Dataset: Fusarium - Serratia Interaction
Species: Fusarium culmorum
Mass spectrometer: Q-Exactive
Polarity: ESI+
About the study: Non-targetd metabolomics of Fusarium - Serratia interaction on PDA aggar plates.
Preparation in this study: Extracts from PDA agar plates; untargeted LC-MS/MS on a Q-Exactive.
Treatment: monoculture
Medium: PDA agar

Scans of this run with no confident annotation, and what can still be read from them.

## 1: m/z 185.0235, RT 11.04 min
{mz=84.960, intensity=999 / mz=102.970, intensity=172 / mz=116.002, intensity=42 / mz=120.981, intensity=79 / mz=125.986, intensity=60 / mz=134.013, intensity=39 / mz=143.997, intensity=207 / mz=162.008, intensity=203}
Probably not a sample metabolite as such: calcium adduct ion, CaC5H9N2O3+.

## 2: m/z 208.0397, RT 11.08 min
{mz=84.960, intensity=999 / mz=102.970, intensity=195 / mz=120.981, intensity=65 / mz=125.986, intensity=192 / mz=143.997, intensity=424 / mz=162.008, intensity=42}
Probably not a sample metabolite as such: calcium adduct ion, CaC7H10N3O2+.

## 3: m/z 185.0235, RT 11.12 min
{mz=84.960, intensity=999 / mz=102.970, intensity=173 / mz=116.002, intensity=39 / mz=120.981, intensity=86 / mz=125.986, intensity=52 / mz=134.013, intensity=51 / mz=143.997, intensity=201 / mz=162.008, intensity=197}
Probably not a sample metabolite as such: calcium adduct ion, CaC5H9N2O3+.

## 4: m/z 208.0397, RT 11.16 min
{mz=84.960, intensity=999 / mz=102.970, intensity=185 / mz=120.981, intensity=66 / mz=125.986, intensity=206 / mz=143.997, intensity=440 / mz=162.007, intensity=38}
Probably not a sample metabolite as such: calcium adduct ion, CaC7H10N3O2+.

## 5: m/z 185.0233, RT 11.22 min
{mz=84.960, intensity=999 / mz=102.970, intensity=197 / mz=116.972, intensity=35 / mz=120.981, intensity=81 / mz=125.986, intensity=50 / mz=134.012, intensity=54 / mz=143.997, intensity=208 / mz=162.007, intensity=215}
Probably not a sample metabolite as such: calcium adduct ion, CaC5H9N2O3+.

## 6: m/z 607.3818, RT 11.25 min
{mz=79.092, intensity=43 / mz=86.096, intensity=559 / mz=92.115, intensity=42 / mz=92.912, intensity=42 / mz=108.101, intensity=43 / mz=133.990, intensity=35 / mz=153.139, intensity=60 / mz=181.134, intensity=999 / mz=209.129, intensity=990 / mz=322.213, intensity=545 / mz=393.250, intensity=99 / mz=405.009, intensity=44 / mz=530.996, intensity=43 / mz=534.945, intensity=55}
Best ion formula, uncertain: C30H51N6O7+.
Chance of each structure for C30H50N6O7 [M+H]+: fusahexin, CC(C)CC1NC(=O)C(C)NC(=O)C(CC(C)C)NC(=O)C(CC(C)C)NC(=O)C2CCC3OC(C)C(NC1=O)C(=O)N32 10%; CCC(C)C1NC(=O)C2CC=CN2C(=O)C(C(C)O)NC(=O)C(CC(C)C)NC(=O)C(C)NC(=O)C(CC(C)C)NC1=O (in silico) 7%; none of these 83%
Peak assignments: 393.250 C20H33N4O4+; 322.213 C17H28N3O3+; 209.129 C11H17N2O2+; 181.134 C10H17N2O+; 153.139 C9H17N2+; 86.096 C5H12N+

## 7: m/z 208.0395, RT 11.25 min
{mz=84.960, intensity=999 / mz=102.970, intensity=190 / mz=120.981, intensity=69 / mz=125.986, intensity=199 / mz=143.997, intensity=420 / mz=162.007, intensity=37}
Probably not a sample metabolite as such: calcium adduct ion, CaC7H10N3O2+.

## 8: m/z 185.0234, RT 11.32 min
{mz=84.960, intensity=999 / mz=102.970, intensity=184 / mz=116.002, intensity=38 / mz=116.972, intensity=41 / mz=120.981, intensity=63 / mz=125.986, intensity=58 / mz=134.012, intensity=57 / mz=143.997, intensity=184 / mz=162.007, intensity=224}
Probably not a sample metabolite as such: calcium adduct ion, CaC5H9N2O3+.

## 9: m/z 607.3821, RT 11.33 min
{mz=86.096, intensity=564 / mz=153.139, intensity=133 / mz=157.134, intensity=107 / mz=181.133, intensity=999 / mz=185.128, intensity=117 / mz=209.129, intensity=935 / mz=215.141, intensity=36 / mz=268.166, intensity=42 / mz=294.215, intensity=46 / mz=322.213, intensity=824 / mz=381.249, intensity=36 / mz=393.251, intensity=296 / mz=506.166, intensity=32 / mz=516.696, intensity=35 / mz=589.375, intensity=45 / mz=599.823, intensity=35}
Best ion formula, uncertain: C30H51N6O7+.
Chance of each structure for C30H50N6O7 [M+H]+: fusahexin, CC(C)CC1NC(=O)C(C)NC(=O)C(CC(C)C)NC(=O)C(CC(C)C)NC(=O)C2CCC3OC(C)C(NC1=O)C(=O)N32 10%; CCC(C)C1NC(=O)C2CC=CN2C(=O)C(C(C)O)NC(=O)C(CC(C)C)NC(=O)C(C)NC(=O)C(CC(C)C)NC1=O (in silico) 7%; none of these 83%
Peak assignments: 322.213 C17H28N3O3+; 294.215 C11H28N5O4+; 268.166 C13H22N3O3+; 209.129 C11H17N2O2+; 185.128 C9H17N2O2+; 181.133 C10H17N2O+; 157.134 C8H17N2O+; 153.139 C9H17N2+; 86.096 C5H12N+

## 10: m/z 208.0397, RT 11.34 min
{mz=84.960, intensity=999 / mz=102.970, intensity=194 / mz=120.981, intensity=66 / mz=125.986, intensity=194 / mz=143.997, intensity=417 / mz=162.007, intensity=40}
Probably not a sample metabolite as such: calcium adduct ion, CaC7H10N3O2+.

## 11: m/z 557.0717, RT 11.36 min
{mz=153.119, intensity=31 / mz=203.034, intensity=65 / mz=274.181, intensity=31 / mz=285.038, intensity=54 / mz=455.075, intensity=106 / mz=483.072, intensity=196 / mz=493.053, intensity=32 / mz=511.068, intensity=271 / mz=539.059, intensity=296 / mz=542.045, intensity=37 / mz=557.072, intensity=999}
Ion C29H17O12+, likely [M+H]+ of C29H16O12; structure open. A better scan would help confirm this.
Chance of each structure for C29H16O12 [M+H]+: Morakotin D, COc1cc(O)c2c(c1)C(=O)c1c(c(O)cc(O)c1-c1c(O)cc(O)c3c1C(=O)c1cc(O)cc(O)c1C3=O)C2=O 6%; COc1c2c(cc(O)c1-c1c(O)cc3c(c1O)C(=O)c1c(O)cc(O)cc1C3=O)C(=O)c1cc(O)cc(O)c1C2=O (in silico) 5%; none of these 89%
Peak assignments: 557.072 precursor; 539.059 C29H15O11+ (loss of H2O); 511.068 C28H15O10+ (loss of CH2O2); 483.072 C27H15O9+ (loss of C2H2O3); 455.075 C26H15O8+; 203.034 C11H7O4+

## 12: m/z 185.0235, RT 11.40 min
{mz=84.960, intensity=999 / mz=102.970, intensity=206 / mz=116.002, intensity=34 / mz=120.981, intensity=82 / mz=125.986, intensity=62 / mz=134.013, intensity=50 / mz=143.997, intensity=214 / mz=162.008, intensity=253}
Probably not a sample metabolite as such: calcium adduct ion, CaC5H9N2O3+.

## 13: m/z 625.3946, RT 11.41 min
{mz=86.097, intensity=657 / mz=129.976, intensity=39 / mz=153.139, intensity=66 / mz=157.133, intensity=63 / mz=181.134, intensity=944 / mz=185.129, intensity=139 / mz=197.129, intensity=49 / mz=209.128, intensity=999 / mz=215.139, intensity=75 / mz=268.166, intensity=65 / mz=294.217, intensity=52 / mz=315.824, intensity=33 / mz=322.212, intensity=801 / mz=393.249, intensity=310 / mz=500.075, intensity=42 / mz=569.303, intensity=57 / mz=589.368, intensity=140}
Best ion formula, uncertain: C30H53N6O8+.
Peak assignments: 589.368 C30H49N6O6+ (loss of 2 H2O); 322.212 C17H28N3O3+; 268.166 C13H22N3O3+; 215.139 C10H19N2O3+; 209.128 C11H17N2O2+; 197.129 C10H17N2O2+; 185.129 C9H17N2O2+; 181.134 C10H17N2O+; 157.133 C8H17N2O+; 153.139 C9H17N2+; 86.097 C5H12N+

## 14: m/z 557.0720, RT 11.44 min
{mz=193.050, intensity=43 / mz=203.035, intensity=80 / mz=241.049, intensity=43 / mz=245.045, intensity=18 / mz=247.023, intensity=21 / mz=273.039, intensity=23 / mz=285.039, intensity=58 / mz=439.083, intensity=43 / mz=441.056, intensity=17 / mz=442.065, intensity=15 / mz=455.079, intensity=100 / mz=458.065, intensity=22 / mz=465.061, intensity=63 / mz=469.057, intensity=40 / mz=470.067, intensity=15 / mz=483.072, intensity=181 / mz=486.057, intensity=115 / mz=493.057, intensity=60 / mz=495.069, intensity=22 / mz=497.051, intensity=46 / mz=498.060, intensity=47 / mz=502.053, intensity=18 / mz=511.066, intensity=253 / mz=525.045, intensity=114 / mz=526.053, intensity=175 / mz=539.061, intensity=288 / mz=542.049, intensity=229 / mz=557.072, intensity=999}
Ion C29H17O12+, likely [M+H]+ of C29H16O12; structure open.
Chance of each structure for C29H16O12 [M+H]+: Morakotin D, COc1cc(O)c2c(c1)C(=O)c1c(c(O)cc(O)c1-c1c(O)cc(O)c3c1C(=O)c1cc(O)cc(O)c1C3=O)C2=O 7%; COc1c2c(cc(O)c1-c1c(O)cc3c(c1O)C(=O)c1c(O)cc(O)cc1C3=O)C(=O)c1cc(O)cc(O)c1C2=O (in silico) 6%; COc1cc(O)c2c(c1-c1c(O)cc(O)c3c1C(=O)c1cc(O)cc(O)c1C3=O)C(=O)c1cc(O)cc(O)c1C2=O (in silico) 3%; none of these 84%
Peak assignments: 557.072 precursor; 539.061 C29H15O11+ (loss of H2O); 511.066 C28H15O10+ (loss of CH2O2); 498.060 C27H14O10+•; 495.069 C28H15O9+ (loss of CH2O3); 486.057 C26H14O10+•; 483.072 C27H15O9+ (loss of C2H2O3); 439.083 C26H15O7+; 285.039 C15H9O6+; 273.039 C14H9O6+; 247.023 C12H7O6+; 245.045 C13H9O5+; 241.049 C14H9O4+; 203.035 C11H7O4+

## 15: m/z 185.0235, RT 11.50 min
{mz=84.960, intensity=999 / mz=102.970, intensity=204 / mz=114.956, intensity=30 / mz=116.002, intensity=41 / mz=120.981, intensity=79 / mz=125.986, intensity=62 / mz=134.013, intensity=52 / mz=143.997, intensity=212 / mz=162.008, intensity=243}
Probably not a sample metabolite as such: calcium adduct ion, CaC5H9N2O3+.

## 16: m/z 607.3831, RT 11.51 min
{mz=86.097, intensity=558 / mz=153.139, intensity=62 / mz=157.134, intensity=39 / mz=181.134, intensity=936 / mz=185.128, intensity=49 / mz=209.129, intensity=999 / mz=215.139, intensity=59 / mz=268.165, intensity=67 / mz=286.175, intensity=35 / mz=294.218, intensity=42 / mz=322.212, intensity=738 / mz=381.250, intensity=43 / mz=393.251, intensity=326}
Best ion formula, uncertain: C30H51N6O7+.
Chance of each structure for C30H50N6O7 [M+H]+: fusahexin, CC(C)CC1NC(=O)C(C)NC(=O)C(CC(C)C)NC(=O)C(CC(C)C)NC(=O)C2CCC3OC(C)C(NC1=O)C(=O)N32 10%; CCC(C)C1NC(=O)C2CC=CN2C(=O)C(C(C)O)NC(=O)C(CC(C)C)NC(=O)C(C)NC(=O)C(CC(C)C)NC1=O (in silico) 7%; none of these 83%
Peak assignments: 381.250 C19H33N4O4+; 322.212 C17H28N3O3+; 294.218 C16H28N3O2+; 268.165 C13H22N3O3+; 215.139 C10H19N2O3+; 209.129 C11H17N2O2+; 185.128 C9H17N2O2+; 181.134 C10H17N2O+; 153.139 C9H17N2+; 86.097 C5H12N+

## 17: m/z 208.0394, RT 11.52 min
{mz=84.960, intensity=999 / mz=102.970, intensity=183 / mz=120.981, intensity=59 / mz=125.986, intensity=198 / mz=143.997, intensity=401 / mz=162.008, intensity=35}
Probably not a sample metabolite as such: calcium adduct ion, CaC7H10N3O2+.

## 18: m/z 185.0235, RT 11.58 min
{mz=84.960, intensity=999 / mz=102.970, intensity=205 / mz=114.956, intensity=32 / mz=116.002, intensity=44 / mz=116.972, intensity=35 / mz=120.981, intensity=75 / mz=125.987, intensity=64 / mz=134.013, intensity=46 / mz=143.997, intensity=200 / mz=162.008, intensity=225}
Probably not a sample metabolite as such: calcium adduct ion, CaC5H9N2O3+.

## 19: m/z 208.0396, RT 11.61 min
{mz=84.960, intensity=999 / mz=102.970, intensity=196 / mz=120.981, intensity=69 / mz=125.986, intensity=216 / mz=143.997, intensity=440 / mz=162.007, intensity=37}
Probably not a sample metabolite as such: calcium adduct ion, CaC7H10N3O2+.
